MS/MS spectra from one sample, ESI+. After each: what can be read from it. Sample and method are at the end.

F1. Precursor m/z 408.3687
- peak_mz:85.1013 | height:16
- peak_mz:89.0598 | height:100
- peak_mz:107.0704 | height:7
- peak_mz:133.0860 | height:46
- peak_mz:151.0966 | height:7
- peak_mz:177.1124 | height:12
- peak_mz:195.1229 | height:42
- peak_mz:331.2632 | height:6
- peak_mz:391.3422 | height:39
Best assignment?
Tentatively 2-[2-[2-(2-tetradecoxyethoxy)ethoxy]ethoxy]ethanol, CCCCCCCCCCCCCCOCCOCCOCCOCCO or a related isomer (C22H46O5, [M+NH4]+). Class: Organooxygen compounds. RT = 11.3 min.
Possible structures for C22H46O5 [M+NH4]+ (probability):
  2-[2-[2-(2-tetradecoxyethoxy)ethoxy]ethoxy]ethanol, CCCCCCCCCCCCCCOCCOCCOCCOCCO (0.69)
  other (0.31)
Assigned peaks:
  391.3422 = C22H47O5+ (loss of NH3)
  195.1229 = C8H19O5+
  151.0966 = C6H15O4+
  107.0704 = C4H11O3+
  85.1013 = C6H13+

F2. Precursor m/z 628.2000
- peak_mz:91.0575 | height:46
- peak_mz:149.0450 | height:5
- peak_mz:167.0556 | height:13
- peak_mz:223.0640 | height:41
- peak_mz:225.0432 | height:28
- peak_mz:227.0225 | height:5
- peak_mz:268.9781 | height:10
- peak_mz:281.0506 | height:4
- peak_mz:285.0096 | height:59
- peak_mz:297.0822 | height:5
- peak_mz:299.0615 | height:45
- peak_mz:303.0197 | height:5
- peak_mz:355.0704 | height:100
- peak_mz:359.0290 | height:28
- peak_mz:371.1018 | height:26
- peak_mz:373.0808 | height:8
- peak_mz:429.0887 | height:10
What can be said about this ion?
Reads as siloxane background ion. RT = 11.5 min

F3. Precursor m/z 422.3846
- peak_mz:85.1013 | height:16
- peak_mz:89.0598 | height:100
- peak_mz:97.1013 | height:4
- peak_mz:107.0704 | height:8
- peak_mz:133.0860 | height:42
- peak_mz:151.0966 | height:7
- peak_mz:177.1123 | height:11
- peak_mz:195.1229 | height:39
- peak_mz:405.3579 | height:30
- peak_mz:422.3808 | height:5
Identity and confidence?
Tentatively 2-[2-[2-(2-pentadecoxyethoxy)ethoxy]ethoxy]ethanol, CCCCCCCCCCCCCCCOCCOCCOCCOCCO or a related isomer (C23H48O5, [M+NH4]+). Class: Organooxygen compounds. RT = 11.6 min.
Possible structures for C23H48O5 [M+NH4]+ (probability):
  2-[2-[2-(2-pentadecoxyethoxy)ethoxy]ethoxy]ethanol, CCCCCCCCCCCCCCCOCCOCCOCCOCCO (0.52)
  other (0.48)
Assigned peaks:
  422.3808 = C23H52NO5+ precursor
  405.3579 = C23H49O5+ (loss of NH3)
  195.1229 = C8H19O5+
  151.0966 = C6H15O4+
  107.0704 = C4H11O3+
  97.1013 = C7H13+
  85.1013 = C6H13+

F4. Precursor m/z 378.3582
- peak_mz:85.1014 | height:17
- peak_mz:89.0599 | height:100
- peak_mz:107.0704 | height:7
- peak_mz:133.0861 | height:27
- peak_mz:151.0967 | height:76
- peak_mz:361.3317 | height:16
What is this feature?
Tentatively 2-[2-(2-pentadecoxyethoxy)ethoxy]ethanol, CCCCCCCCCCCCCCCOCCOCCOCCO or a related isomer (C21H44O4, [M+NH4]+). Class: Organooxygen compounds. RT = 11.6 min.
Possible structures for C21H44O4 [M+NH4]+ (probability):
  2-[2-(2-pentadecoxyethoxy)ethoxy]ethanol, CCCCCCCCCCCCCCCOCCOCCOCCO (0.66)
  other (0.34)
Assigned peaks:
  361.3317 = C21H45O4+ (loss of NH3)
  151.0967 = C6H15O4+
  107.0704 = C4H11O3+
  85.1014 = C6H13+

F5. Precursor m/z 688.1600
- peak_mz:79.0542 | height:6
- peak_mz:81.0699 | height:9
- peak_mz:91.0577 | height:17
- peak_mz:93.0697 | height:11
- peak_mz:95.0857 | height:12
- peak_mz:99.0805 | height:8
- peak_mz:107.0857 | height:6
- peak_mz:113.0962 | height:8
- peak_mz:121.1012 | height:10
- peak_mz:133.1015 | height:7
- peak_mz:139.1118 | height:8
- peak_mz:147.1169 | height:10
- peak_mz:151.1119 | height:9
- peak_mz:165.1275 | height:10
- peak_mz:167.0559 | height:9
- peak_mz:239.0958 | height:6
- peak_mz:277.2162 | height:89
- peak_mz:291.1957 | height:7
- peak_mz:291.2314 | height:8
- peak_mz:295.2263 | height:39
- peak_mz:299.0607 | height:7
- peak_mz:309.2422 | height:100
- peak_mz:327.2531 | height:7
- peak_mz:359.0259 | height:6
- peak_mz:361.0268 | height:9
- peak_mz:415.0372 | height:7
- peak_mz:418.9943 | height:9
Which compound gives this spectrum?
Reads as siloxane background ion. This scan alone may not settle the call. RT = 11.6 min

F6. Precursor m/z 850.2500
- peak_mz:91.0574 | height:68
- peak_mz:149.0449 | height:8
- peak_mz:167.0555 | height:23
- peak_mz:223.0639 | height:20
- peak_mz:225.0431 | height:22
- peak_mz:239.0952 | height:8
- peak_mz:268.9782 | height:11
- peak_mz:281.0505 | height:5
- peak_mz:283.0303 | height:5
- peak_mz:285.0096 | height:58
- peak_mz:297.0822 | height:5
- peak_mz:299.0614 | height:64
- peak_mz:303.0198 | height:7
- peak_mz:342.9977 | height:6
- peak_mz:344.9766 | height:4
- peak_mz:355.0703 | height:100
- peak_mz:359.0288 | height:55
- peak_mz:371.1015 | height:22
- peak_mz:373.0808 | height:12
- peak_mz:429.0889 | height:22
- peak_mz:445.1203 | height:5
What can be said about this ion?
Reads as siloxane background ion. RT = 11.7 min

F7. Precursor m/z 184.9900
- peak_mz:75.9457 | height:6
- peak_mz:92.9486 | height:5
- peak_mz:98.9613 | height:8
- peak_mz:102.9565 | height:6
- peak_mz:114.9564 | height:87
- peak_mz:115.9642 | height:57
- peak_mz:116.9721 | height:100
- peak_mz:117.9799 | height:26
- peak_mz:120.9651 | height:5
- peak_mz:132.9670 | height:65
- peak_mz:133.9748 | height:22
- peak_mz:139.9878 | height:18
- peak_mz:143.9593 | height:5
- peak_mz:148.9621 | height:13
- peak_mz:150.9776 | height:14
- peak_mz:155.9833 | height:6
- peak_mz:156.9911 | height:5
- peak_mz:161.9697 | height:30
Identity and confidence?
Reads as inorganic or metal-containing ion. RT = 11.7 min

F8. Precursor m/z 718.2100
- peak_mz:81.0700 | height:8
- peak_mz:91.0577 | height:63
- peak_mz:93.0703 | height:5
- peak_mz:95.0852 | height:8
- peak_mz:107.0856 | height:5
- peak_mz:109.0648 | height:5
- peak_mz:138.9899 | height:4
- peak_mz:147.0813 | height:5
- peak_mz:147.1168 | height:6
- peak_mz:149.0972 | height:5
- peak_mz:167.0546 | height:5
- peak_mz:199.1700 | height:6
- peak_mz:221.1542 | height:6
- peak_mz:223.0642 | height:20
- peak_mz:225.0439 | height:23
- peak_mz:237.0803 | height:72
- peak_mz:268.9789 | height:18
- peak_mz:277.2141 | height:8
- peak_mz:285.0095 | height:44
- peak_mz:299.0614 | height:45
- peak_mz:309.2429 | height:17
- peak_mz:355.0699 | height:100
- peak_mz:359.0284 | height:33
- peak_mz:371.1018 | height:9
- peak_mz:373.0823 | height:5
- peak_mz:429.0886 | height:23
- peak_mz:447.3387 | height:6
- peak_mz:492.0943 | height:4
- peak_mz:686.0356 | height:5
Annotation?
Reads as siloxane background ion. RT = 11.7 min

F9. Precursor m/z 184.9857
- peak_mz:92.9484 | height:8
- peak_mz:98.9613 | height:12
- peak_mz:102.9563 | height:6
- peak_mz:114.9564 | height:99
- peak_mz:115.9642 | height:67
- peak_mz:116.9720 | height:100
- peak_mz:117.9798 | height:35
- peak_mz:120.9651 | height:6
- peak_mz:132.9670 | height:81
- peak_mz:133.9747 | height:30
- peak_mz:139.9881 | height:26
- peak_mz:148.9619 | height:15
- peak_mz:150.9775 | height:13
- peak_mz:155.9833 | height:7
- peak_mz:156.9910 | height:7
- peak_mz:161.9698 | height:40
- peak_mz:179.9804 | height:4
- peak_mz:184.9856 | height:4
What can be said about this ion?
Reads as inorganic or metal-containing ion. RT = 11.8 min

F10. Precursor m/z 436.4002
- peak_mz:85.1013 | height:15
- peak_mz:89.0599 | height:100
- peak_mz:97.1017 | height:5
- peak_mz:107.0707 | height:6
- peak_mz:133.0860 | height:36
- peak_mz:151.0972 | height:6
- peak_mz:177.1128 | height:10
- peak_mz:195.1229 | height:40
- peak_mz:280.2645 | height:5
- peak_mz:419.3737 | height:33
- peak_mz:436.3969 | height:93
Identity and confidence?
Mass differences fit NH3 to 419.3737. Fragments with one fitting formula: 133.0860 C6H13O3+, 107.0707 C4H11O3+, 89.0599 C4H9O2+, 85.1013 C6H13+. No formula scored well. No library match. RT = 11.9 min

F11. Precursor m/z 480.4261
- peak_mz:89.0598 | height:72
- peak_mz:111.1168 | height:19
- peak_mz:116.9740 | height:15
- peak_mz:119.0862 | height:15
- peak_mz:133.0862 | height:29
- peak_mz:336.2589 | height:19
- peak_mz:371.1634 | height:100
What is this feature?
Composition C26H58NO6+; not identified further. Class: Organooxygen compounds. This scan alone may not settle the call. RT = 11.9 min.
Assigned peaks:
  119.0862 = C9H11+
  111.1168 = C8H15+

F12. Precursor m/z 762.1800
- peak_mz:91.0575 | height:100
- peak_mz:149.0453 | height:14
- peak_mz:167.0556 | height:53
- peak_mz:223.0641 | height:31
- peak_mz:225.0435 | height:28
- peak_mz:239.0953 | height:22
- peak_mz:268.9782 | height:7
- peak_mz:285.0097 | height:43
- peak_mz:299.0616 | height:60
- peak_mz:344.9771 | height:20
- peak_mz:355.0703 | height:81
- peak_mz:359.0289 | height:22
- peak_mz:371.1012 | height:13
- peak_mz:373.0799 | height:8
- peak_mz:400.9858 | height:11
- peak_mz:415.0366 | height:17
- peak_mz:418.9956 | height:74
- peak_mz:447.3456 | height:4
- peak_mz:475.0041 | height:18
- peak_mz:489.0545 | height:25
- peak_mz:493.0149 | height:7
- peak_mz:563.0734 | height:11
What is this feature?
Reads as siloxane background ion. RT = 12.1 min

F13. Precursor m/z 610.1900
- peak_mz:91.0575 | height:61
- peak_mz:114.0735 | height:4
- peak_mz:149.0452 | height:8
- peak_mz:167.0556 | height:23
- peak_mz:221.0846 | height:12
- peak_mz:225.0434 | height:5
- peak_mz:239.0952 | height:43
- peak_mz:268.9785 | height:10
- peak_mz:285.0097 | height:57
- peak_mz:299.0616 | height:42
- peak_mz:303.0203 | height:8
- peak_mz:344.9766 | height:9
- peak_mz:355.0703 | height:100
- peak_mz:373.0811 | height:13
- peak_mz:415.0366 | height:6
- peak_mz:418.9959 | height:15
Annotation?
Reads as siloxane background ion. RT = 12.1 min

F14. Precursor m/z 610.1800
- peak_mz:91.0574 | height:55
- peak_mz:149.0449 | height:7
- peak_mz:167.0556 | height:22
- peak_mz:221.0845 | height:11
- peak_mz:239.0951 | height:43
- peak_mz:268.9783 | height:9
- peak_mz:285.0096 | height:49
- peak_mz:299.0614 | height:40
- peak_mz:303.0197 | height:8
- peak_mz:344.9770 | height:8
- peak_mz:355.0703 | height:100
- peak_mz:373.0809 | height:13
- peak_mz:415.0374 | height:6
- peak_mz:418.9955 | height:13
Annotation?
Reads as siloxane background ion. RT = 12.2 min

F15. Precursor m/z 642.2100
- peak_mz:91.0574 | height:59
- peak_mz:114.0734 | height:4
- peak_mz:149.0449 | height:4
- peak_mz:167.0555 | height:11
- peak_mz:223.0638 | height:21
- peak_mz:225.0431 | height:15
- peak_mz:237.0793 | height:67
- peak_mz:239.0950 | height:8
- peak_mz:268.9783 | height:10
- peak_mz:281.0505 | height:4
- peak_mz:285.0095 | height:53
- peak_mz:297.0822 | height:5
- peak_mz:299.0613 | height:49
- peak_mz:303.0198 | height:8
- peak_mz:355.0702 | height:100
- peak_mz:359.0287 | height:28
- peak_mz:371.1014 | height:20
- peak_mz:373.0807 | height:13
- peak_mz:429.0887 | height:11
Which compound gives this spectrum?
Reads as siloxane background ion. RT = 12.4 min

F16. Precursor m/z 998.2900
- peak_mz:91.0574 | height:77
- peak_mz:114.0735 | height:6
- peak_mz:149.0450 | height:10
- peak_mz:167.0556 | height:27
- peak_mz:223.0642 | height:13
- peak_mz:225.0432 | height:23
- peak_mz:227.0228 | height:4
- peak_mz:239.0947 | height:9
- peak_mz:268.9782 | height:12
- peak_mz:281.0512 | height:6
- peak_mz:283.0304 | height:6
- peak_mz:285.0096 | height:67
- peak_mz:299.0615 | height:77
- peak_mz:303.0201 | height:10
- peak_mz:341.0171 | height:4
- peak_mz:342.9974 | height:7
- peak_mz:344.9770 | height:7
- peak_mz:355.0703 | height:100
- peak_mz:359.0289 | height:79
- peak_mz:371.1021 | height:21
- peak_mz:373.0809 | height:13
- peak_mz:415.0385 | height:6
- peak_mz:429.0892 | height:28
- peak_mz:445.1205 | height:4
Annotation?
Reads as siloxane background ion. RT = 12.4 min

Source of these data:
Source given for the study: environmental samples
MS platform: Q Exactive
Study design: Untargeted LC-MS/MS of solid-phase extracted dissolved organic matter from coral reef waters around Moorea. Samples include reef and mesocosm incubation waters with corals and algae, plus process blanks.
Sample: extract: solid-phase extraction (PPL); material: reef seawater dissolved organic matter (PPL extract); setting: coral reef, Moorea
Title: Environmental Metabolomics from coral reef DOM from Moorea
Accession: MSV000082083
